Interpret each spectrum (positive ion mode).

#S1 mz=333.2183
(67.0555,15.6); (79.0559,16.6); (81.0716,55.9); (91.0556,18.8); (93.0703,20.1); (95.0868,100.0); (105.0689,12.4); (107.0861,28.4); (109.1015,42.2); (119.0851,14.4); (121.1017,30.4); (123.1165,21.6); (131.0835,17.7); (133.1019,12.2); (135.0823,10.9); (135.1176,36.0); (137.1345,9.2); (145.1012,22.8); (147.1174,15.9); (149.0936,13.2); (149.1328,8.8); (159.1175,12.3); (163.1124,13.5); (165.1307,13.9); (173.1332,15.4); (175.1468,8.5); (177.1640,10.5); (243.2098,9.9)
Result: Fragments with one fitting formula: 173.1332 C13H17+, 163.1124 C11H15O+, 159.1175 C12H15+, 149.1328 C11H17+, 147.1174 C11H15+, 145.1012 C11H13+, 135.1176 C10H15+, 133.1019 C10H13+, 121.1017 C9H13+, 109.1015 C8H13+, 107.0861 C8H11+, 93.0703 C7H9+. Observed at 409 s.

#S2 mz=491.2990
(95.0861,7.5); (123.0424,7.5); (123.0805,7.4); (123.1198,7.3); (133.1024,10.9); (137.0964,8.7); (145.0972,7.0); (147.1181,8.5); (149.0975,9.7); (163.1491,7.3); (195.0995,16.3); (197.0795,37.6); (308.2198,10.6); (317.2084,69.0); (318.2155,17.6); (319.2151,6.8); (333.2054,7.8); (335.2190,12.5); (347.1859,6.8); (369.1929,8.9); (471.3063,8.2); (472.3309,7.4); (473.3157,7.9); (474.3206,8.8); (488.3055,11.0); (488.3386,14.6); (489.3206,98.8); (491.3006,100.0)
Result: Fragments with one fitting formula: 145.0972 C6H13N2O2+, 137.0964 C9H13O+, 123.0805 C8H11O+, 95.0861 C7H11+. Observed at 409 s.

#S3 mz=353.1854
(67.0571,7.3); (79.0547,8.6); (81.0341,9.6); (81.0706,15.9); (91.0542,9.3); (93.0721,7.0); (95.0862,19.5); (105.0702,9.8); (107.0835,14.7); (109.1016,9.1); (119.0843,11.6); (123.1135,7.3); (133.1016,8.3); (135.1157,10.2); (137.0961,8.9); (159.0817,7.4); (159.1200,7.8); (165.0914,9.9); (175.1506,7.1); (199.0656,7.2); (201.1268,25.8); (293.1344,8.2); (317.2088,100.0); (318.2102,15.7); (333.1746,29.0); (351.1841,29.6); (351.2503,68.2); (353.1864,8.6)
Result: Mass differences fit HCl to 317.2088. Fragments with one fitting formula: 165.0914 C10H13O2+, 137.0961 C9H13O+, 133.1016 C10H13+, 109.1016 C8H13+, 105.0702 C8H9+, 95.0862 C7H11+, 91.0542 C7H7+, 81.0341 C5H5O+, 79.0547 C6H7+. Observed at 387 s.

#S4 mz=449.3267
(79.0538,18.0) [C6H7+]; (95.0872,14.3); (97.1020,36.8) [C7H13+]; (105.0696,12.7) [C8H9+]; (107.0859,20.0) [C8H11+]; (109.1013,15.2) [C8H13+]; (125.0967,29.6) [C8H13O+]; (131.0867,17.1) [C10H11+]; (133.1015,14.7) [C10H13+]; (135.1179,19.6) [C10H15+]; (159.1167,18.0) [C12H15+]; (161.1307,20.4); (165.1284,31.4) [C11H17O+]; (171.1034,12.9); (173.1284,14.7); (237.1504,18.0); (261.2218,47.1) [C18H29O+ (C9H16O4 lost)]; (262.2201,23.4); (263.2005,16.7) [C17H27O2+ (C10H18O3 lost)]; (293.2106,29.9); (294.2208,15.3); (395.2924,15.9); (413.3052,57.1) [C27H41O3+ (2 H2O lost)]; (414.3151,27.1) [C27H42O3+•]; (431.3152,100.0); (432.3213,30.8); (447.2743,22.2); (449.3257,95.8) [precursor]
Result: Composition C27H45O5+; not identified further. Observed at 377 s.

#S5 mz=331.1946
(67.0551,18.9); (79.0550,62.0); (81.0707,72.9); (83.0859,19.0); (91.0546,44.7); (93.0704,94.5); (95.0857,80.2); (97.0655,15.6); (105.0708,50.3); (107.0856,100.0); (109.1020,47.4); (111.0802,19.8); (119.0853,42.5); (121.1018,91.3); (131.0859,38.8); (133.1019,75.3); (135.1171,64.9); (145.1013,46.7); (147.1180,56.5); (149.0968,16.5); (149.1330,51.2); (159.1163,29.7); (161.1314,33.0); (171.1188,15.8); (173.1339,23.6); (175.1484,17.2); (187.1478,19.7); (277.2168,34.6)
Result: Fragments with one fitting formula: 149.1330 C11H17+, 145.1013 C11H13+, 135.1171 C10H15+, 133.1019 C10H13+, 131.0859 C10H11+, 121.1018 C9H13+, 107.0856 C8H11+, 97.0655 C6H9O+, 95.0857 C7H11+, 93.0704 C7H9+, 91.0546 C7H7+, 83.0859 C6H11+. Often a marker: 91.0546 (benzyl or tropylium); isomers are possible. Observed at 386 s.

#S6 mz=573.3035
(95.0859,4.3) [C7H11+]; (98.9852,4.6) [H4O4P+]; (107.0850,2.1); (109.1010,3.0); (155.0107,18.1) [C3H8O5P+]; (173.0207,4.0); (181.0826,2.7); (187.1479,2.1); (191.1080,2.8); (239.2370,6.7) [C16H31O+]; (261.0391,3.1); (265.1422,2.4); (267.1179,2.5); (279.1579,2.4); (281.0969,2.2); (281.1376,2.3); (283.1155,3.6); (291.1952,2.4); (313.2744,100.0) [C19H37O3+]; (314.2782,27.3); (315.1949,5.4) [C13H32O6P+]; (315.2780,2.3); (316.1978,2.8); (331.1870,5.0); (333.2011,2.9); (570.3845,2.2); (571.3198,3.0); (571.3983,4.9)
Result: Probably LPI 16:0, C25H49O12P, as [M+H]+. Observed at 384 s.

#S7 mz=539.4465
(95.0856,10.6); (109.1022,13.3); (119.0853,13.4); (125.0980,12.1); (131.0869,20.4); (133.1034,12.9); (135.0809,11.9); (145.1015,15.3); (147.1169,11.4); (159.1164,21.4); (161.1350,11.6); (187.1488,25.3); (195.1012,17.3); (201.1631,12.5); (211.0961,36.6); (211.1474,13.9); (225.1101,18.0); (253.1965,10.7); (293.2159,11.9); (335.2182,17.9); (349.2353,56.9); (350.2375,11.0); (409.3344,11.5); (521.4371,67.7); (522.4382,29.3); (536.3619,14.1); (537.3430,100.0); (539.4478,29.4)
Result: Tentative composition C36H59O3+. A better scan would help confirm this. Observed at 393 s.

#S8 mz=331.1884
(79.0566,8.3); (81.0702,11.9) [C6H9+]; (91.0554,15.5) [C7H7+]; (93.0702,45.2) [C7H9+]; (95.0870,22.3); (105.0710,8.8) [C8H9+]; (107.0857,13.0) [C8H11+]; (109.1020,22.9) [C8H13+]; (117.0724,10.3); (119.0842,12.3); (121.1015,27.3) [C9H13+]; (123.0802,8.3) [C8H11O+]; (131.0853,6.9) [C10H11+]; (133.1013,18.8) [C10H13+ (C8H15NaO4 lost)]; (135.1170,22.4) [C10H15+ (C8H13NaO4 lost)]; (145.1017,12.1) [C11H13+ (C7H15NaO4 lost)]; (147.1153,11.7); (149.0943,9.8) [C8H14NaO+ (C10H14O3 lost)]; (149.1335,12.6) [C11H17+ (C7H11NaO4 lost)]; (159.1173,16.1) [C12H15+ (C6H13NaO4 lost)]; (161.0960,8.5) [C11H13O+ (C7H15NaO3 lost)]; (161.1344,7.7); (183.0634,7.2) [C7H12NaO4+ (C11H16 lost)]; (205.1211,6.9) [C11H18NaO2+ (C7H10O2 lost)]; (261.1015,6.7); (277.2152,11.5); (329.2183,12.4); (331.1875,100.0) [precursor]
Result: Tentative composition C18H28NaO4+. Observed at 384 s.

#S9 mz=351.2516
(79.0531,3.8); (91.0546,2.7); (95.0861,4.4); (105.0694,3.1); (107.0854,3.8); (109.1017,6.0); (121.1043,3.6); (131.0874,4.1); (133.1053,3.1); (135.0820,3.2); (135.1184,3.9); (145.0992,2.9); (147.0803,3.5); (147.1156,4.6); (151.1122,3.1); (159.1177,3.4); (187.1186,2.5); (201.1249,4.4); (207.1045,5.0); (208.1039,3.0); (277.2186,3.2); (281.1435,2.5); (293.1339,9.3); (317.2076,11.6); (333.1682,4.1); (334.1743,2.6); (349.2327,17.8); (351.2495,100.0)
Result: Fragments with one fitting formula: 151.1122 C10H15O+, 109.1017 C8H13+, 107.0854 C8H11+, 95.0861 C7H11+, 91.0546 C7H7+. Often a marker: 91.0546 (benzyl or tropylium); isomers are possible. Observed at 388 s.

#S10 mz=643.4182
(293.2113,3.0); (315.1955,3.7); (330.2043,21.6); (331.2054,4.7); (333.2041,100.0) [C18H30NaO4+]; (334.2072,19.8); (335.2183,13.2); (336.2210,2.2); (337.2358,8.2) [C18H34NaO4+]; (367.1793,2.0)
Result: Tentative composition C36H60NaO8+. Observed at 375 s.

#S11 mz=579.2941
(95.0878,8.1); (98.9847,25.6) [H4O4P+]; (109.1020,16.1) [C8H13+]; (121.1012,7.5) [C9H13+]; (123.1182,8.2); (133.1018,8.0) [C10H13+]; (135.1169,10.8) [C10H15+]; (151.1111,8.3); (155.0101,100.0) [C3H8O5P+]; (161.1332,10.1) [C12H17+]; (223.0938,9.3); (235.1302,7.7); (245.2246,9.6); (255.1213,6.9); (263.2366,15.1); (267.1198,47.7); (268.1248,7.3); (275.2065,7.4); (283.1138,10.0); (317.2094,8.9); (333.2025,8.0); (335.2212,20.8); (337.2739,43.1) [C21H37O3+]; (338.2737,7.3); (576.3480,19.5); (576.4025,7.8); (577.3352,68.2); (577.4130,8.7)
Result: Tentative composition C27H48O11P+. Another ion of the same compound would help confirm this. Observed at 371 s.

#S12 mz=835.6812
(95.0861,13.4) [C7H11+]; (109.1020,8.5) [C8H13+]; (123.1171,9.8) [C9H15+]; (137.1328,13.2) [C10H17+]; (149.1328,5.5) [C11H17+]; (151.1480,6.4) [C11H19+]; (173.1327,8.8) [C13H17+]; (195.1377,6.3) [C12H19O2+]; (209.1532,7.4) [C13H21O2+]; (223.1688,6.2); (261.2216,5.3) [C18H29O+]; (265.2168,5.7) [C17H29O2+]; (279.2320,76.5) [C18H31O2+]; (280.2363,14.5); (291.2330,6.0) [C19H31O2+]; (361.3104,5.8) [C24H41O2+]; (375.3266,9.0) [C25H43O2+]; (387.3268,10.5) [C26H43O2+]; (389.3433,9.5) [C26H45O2+]; (401.3421,6.4) [C27H45O2+]; (433.3335,5.6) [C27H45O4+]; (447.3469,8.2) [C28H47O4+]; (459.3477,8.6) [C29H47O4+]; (461.3620,9.0); (555.4419,9.9) [C36H59O4+]; (557.4554,13.9); (558.4584,5.8); (835.6822,100.0) [precursor]
Result: Tentative composition C54H91O6+. Observed at 392 s.

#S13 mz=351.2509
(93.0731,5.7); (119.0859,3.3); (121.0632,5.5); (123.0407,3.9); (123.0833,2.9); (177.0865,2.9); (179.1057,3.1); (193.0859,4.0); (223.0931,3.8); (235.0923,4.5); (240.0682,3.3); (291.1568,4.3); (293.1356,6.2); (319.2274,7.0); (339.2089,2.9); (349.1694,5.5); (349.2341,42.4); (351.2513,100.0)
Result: Composition C19H36NaO4+; not identified further. Another ion of the same compound would help confirm this. Observed at 410 s.

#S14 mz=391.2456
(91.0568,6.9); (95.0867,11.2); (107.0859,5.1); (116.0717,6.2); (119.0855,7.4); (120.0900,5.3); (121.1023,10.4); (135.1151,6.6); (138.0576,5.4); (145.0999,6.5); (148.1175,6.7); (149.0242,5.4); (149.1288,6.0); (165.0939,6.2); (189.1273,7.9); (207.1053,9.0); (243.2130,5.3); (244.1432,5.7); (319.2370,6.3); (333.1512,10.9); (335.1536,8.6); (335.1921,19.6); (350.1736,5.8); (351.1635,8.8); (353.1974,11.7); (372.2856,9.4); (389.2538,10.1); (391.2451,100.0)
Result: Tentative composition C21H36NaO5+. A better scan would help confirm this. Observed at 388 s.

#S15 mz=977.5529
(211.1462,11.7); (261.1281,24.3); (293.2117,22.3); (358.2127,26.1); (359.2173,15.4) [C15H29N5O5+•]; (360.2010,28.5); (408.1976,14.6); (473.2817,12.8); (507.2677,13.0); (521.2818,18.2); (537.2999,16.1); (618.3446,27.4); (620.3475,17.6); (665.4510,13.2); (681.4232,17.3); (682.4187,17.0); (703.4205,12.8); (731.4155,26.9); (732.4227,16.8) [C42H58N3O8+]; (830.4884,42.5); (831.4958,25.4); (864.4629,20.9) [C49H64N6O6S+•]; (878.4924,16.7); (949.5632,16.7) [C50H77N8O8S+ (CO lost)]; (974.6264,16.9); (975.5312,12.5); (975.6024,12.3); (977.5535,100.0) [precursor]
Result: Tentatively Cyclolinopeptide E, CCC(C)C1NC(=O)C(Cc2ccccc2)NC(=O)C(C(C)CC)NC(=O)C2CCCN2C(=O)C(Cc2ccccc2)NC(=O)C(C(C)C)NC(=O)C(C(C)CC)NC(=O)C(CC[S+](C)[O-])NC1=O or a related isomer (C51H76N8O9S, [M+H]+). Class: Carboxylic acids and derivatives. A better scan would help confirm this. Observed at 379 s.
Ranked candidates for C51H76N8O9S [M+H]+: CCC(C)C1N=C(O)C(Cc2ccccc2)N=C(O)C(CC(C)C)N=C(O)C2CCCN2C(=O)C(Cc2ccccc2)N=C(O)C(C(C)C)N=C(O)C(CC(C)C)N=C(O)C(CC[S+](C)[O-])N=C1O: 0.30 | Cyclolinopeptide E, CCC(C)C1NC(=O)C(Cc2ccccc2)NC(=O)C(C(C)CC)NC(=O)C2CCCN2C(=O)C(Cc2ccccc2)NC(=O)C(C(C)C)NC(=O)C(C(C)CC)NC(=O)C(CC[S+](C)[O-])NC1=O: 0.08 | something else: 0.62

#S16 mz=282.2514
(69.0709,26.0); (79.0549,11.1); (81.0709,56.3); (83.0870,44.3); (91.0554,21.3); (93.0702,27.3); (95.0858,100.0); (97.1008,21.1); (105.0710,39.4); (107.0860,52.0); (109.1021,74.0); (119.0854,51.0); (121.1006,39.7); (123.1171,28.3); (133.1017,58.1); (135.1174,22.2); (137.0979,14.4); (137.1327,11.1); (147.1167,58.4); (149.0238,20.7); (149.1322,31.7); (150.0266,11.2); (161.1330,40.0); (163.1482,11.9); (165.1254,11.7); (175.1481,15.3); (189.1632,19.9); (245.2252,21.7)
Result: Fragments with one fitting formula: 79.0549 C6H7+. Observed at 411 s.

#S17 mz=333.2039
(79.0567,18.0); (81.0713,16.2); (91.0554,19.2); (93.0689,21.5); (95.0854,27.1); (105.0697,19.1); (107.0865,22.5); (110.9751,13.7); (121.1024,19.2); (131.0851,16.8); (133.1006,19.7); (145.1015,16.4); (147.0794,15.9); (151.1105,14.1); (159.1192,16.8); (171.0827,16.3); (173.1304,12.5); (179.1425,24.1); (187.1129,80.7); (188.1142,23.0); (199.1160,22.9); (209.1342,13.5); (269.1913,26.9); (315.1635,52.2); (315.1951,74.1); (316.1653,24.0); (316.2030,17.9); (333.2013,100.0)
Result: Mass differences fit H2O to 315.1951. Fragments with one fitting formula: 105.0697 C8H9+, 95.0854 C7H11+. Observed at 374 s.

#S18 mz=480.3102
(290.2120,2.1); (308.2230,15.6); (308.2954,100.0) [C20H38NO+ (C3H9O6P lost)]; (309.2254,3.0); (309.2988,20.8); (310.3003,2.5); (460.3062,2.1); (478.3187,6.9)
Result: Likely formula C23H46NO7P ([M+H]+, ion C23H47NO7P+). Class: Glycerophospholipids. Observed at 393 s.
Ranked candidates for C23H46NO7P [M+H]+: GP-NAE 18:1, CCCCCCCCC=CCCCCCCCC(=O)NCCOP(=O)(O)OCC(O)CO: 0.49 | CCCCCCCCC=CCCCCCCCC(=O)C(CN)OP(=O)(O)OCC(O)CO: 0.03 | something else: 0.48

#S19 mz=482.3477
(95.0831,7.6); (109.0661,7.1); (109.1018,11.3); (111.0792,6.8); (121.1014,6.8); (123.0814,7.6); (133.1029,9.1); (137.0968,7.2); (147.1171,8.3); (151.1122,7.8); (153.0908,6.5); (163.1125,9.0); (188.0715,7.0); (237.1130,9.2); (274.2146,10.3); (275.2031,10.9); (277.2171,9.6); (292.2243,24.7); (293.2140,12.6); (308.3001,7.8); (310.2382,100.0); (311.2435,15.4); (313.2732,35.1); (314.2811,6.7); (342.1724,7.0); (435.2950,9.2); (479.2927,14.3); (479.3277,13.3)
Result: Fragments with one fitting formula: 163.1125 C11H15O+, 151.1122 C10H15O+, 147.1171 C11H15+, 137.0968 C9H13O+, 121.1014 C9H13+, 109.1018 C8H13+. Observed at 412 s.

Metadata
Source given for the study: Rhinoceros
Mass spectrometer: maXis
Preparation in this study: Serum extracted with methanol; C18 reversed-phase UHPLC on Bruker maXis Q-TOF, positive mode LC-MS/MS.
Study: SD Zoo - Rhino serum - 2020
Repository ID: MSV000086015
